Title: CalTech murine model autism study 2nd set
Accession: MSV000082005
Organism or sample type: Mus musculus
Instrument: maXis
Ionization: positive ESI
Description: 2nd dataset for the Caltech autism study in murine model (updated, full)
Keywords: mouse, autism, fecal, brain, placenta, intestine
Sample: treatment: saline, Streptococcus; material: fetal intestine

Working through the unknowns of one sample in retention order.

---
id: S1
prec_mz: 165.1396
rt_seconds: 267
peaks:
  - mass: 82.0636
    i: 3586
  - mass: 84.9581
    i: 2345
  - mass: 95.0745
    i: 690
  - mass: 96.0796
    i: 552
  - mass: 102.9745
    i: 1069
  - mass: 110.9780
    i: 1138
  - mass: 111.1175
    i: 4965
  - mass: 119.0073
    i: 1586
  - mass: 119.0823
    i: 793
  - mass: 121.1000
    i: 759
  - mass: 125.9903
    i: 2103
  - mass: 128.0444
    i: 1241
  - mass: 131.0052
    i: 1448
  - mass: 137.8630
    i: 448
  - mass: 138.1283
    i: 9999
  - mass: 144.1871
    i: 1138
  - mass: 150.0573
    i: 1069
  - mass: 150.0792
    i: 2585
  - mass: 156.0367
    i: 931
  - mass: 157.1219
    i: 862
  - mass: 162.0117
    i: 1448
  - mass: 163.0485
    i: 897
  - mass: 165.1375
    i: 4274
Composition C10H17N2+; not identified further. A better scan would help confirm this. Some main peaks are unassigned, so the spectrum may be mixed.

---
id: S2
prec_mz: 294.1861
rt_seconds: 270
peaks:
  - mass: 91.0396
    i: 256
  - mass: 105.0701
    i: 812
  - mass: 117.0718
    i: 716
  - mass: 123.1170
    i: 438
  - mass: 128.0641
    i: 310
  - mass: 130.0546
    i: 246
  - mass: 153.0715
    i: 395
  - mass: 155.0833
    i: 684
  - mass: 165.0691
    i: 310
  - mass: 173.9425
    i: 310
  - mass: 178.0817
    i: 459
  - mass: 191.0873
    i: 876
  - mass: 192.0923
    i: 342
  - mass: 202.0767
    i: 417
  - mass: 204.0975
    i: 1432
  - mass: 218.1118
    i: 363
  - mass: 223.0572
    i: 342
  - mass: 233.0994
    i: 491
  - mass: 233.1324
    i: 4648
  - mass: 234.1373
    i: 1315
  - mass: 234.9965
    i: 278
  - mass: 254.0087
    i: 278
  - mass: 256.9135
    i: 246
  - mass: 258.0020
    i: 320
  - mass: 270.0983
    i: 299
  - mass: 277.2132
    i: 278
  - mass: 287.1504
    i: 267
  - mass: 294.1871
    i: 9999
Tentative composition C20H24NO+.

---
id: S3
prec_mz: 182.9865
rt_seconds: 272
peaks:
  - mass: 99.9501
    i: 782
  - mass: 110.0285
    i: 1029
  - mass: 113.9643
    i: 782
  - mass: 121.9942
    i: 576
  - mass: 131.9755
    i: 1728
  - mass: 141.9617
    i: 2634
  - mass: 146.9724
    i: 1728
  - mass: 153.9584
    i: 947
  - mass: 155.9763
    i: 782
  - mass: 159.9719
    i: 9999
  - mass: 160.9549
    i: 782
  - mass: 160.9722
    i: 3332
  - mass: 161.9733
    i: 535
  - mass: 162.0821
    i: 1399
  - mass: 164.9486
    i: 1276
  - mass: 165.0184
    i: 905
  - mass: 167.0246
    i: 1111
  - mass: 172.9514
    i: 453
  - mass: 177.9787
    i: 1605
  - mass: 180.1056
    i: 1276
Likely inorganic or metal-containing ion. Estimated probability 0.80.

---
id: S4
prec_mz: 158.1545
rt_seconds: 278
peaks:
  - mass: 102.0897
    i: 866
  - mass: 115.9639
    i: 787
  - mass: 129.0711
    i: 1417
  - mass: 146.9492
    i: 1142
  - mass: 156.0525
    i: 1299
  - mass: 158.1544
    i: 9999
Tentative composition C9H20NO+. A better scan would help confirm this.

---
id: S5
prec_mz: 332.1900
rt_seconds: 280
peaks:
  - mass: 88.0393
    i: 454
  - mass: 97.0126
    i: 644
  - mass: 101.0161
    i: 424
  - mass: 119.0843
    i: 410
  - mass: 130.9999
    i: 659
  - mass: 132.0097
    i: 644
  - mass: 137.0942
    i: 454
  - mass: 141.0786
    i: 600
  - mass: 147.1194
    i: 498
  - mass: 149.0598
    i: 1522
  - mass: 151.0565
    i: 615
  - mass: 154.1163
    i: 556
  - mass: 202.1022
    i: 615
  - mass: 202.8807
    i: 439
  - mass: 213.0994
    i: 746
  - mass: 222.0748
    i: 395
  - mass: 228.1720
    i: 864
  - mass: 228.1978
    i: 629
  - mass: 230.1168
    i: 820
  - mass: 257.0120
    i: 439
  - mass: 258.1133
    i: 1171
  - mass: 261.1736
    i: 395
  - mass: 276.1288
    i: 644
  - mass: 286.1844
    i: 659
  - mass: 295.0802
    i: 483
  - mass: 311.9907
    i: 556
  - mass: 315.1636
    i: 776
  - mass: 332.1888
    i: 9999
Mass differences fit NH3 to 315.1636, CH2O2 to 286.1844. Low-mass fragments fit 88.0393 C3H6NO2+.

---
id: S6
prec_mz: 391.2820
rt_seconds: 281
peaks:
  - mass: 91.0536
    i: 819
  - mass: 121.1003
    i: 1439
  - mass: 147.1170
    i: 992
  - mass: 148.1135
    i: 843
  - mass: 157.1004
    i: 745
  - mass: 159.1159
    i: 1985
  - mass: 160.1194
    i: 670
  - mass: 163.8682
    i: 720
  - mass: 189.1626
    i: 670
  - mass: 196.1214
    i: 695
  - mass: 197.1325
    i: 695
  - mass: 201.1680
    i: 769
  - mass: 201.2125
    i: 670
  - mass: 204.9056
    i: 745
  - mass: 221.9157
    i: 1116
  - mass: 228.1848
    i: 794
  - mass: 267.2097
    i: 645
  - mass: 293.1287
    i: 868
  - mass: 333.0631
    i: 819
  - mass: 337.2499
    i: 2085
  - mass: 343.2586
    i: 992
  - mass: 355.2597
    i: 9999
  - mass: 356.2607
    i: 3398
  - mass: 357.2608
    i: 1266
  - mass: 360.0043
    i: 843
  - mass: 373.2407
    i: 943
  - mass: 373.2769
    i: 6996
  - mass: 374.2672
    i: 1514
Tentative composition C22H40NaO4+.

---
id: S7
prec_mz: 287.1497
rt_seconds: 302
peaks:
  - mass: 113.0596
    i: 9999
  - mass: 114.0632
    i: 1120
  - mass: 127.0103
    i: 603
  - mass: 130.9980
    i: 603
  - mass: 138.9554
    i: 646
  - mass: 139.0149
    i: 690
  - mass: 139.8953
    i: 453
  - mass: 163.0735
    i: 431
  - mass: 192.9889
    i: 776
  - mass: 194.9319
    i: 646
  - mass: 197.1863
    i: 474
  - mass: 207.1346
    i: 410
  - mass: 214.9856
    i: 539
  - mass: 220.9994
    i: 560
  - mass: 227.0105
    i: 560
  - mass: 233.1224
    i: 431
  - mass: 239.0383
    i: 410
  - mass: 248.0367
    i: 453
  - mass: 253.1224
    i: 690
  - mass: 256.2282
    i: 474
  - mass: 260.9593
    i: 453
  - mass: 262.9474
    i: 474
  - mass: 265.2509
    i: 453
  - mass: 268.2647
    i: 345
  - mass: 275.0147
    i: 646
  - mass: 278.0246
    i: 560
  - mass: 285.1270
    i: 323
Tentative composition C14H23O6+. Estimated probability 0.56.
Ranked candidates for C14H22O6 [M+H]+: C=C(C)C(=O)OCCOCCOCCOC(=O)C(=C)C, p=0.39; not listed, p=0.61
Peaks: 113.0596 = C6H9O2+; 130.9980 = C4H3O5+

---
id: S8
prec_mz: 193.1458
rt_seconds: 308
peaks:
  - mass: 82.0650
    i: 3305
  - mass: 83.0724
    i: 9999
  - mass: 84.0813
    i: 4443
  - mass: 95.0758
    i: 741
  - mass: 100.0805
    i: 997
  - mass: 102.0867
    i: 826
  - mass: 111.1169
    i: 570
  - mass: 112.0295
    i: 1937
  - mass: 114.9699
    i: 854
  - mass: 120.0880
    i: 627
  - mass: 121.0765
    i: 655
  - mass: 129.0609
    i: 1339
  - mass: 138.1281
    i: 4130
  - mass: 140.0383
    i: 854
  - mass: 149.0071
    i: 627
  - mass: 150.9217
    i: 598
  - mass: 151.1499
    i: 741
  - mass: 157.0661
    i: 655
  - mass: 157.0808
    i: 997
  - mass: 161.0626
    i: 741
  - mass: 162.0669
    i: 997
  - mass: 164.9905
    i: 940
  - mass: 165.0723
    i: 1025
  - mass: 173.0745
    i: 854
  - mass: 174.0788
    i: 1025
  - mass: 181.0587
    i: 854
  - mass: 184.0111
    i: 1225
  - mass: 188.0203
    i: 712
Low-mass fragments fit 138.1281 C9H16N+, 121.0765 C7H9N2+, 84.0813 C5H10N+, 82.0650 C5H8N+. Possible markers: 84.0813 (lysine or pipecolate immonium).

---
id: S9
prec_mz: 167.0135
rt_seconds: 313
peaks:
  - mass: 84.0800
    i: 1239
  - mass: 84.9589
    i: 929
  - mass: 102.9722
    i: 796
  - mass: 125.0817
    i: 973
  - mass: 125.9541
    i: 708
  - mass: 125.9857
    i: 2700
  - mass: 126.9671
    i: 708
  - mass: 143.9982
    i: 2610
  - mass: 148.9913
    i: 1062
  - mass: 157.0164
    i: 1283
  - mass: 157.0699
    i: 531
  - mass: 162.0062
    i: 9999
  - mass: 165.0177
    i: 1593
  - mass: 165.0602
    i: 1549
Likely calcium adduct ion: CaC5H7N2O2+. A better scan would help confirm this. Estimated probability 0.84.

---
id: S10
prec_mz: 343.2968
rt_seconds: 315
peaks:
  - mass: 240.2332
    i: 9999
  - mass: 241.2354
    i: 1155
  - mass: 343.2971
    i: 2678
Tentative composition C19H39N2O3+. Likely class: Carboxylic acids and derivatives. Estimated probability 0.84.
Peaks: 240.2332 = C15H30NO+; 343.2971 = C19H39N2O3+ precursor

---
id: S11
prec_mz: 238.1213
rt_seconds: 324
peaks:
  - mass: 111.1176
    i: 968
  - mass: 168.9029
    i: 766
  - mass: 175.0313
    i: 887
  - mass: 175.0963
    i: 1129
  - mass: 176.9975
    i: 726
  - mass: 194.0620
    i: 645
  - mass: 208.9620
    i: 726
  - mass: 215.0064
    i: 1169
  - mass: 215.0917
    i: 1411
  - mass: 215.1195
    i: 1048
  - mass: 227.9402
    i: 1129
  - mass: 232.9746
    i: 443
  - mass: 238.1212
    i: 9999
Tentative composition C14H17NNaO+. Another ion of the same compound would help confirm this.

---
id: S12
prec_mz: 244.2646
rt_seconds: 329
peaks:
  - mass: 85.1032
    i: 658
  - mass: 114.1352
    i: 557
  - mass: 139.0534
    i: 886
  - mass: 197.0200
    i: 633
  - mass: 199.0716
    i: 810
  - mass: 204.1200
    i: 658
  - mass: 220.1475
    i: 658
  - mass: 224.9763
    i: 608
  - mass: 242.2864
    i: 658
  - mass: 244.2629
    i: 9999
Tentative composition C15H34NO+. A better scan would help confirm this.

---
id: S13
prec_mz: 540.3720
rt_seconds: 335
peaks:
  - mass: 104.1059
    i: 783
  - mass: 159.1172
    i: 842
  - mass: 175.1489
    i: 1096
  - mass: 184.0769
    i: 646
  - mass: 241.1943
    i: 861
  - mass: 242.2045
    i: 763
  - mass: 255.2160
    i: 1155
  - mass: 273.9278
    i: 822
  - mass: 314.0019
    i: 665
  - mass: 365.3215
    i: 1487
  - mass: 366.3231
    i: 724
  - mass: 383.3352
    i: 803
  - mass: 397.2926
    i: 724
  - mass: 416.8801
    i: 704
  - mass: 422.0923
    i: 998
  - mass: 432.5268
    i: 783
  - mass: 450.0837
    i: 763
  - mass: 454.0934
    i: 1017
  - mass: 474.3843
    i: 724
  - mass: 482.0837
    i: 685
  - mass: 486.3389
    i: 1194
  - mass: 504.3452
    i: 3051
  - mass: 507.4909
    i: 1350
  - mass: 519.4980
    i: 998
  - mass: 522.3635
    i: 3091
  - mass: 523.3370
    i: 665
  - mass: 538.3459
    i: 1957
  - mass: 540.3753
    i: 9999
Tentative composition C30H54NO5S+.

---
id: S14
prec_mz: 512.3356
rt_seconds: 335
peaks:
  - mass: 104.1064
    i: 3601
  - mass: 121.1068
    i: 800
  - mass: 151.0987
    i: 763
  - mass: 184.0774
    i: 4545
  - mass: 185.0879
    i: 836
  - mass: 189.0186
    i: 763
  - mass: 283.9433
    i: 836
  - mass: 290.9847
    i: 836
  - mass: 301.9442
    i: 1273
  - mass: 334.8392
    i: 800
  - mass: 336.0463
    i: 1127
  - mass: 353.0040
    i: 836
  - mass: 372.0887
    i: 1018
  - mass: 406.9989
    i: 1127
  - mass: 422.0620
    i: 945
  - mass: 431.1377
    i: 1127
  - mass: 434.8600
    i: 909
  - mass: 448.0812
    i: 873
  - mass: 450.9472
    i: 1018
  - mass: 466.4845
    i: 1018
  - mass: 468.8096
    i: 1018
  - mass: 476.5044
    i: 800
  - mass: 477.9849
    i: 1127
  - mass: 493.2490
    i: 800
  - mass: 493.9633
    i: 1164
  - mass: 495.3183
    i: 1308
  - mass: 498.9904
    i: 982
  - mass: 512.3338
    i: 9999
Tentative composition C24H51NO8P+.

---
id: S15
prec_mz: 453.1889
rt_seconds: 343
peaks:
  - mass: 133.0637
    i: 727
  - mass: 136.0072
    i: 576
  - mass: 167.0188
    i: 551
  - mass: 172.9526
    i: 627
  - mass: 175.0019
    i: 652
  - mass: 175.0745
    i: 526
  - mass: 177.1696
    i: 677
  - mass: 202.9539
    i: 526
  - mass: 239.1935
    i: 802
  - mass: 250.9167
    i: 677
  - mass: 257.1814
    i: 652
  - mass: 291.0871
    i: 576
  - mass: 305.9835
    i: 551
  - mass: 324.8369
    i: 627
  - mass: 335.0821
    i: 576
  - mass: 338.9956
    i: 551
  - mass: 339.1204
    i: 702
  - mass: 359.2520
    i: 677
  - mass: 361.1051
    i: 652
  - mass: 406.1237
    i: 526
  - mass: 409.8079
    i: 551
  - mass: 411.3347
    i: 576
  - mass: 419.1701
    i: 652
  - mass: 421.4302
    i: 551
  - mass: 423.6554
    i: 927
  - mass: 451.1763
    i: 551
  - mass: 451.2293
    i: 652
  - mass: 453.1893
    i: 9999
Composition C24H30NaO7+; not identified further. Another ion of the same compound would help confirm this.
